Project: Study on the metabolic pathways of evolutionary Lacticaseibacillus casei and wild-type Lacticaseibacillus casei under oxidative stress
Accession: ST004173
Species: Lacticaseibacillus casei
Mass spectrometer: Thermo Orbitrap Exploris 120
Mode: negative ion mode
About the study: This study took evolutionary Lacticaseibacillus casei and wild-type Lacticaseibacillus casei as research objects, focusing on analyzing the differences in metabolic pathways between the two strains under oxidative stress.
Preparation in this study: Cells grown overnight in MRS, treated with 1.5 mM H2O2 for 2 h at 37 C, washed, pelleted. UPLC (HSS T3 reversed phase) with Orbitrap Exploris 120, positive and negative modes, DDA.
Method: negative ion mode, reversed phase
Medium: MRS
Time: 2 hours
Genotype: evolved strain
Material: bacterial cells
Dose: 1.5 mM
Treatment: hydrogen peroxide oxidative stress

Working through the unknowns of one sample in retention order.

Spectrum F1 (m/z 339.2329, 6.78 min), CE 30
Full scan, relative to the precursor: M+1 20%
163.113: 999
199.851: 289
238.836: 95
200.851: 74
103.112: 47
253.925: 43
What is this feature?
Formula candidates: C23H31O2- 0.40. Low-mass fragments fit 163.113 C11H15O-.

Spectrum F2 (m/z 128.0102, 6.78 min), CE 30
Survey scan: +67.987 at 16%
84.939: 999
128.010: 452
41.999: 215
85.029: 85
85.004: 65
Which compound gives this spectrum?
Ion formula C3H2N3O3-; adduct and structure open.

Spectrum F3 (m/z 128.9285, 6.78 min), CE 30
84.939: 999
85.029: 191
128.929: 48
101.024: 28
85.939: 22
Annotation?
Likely inorganic or metal-containing ion.
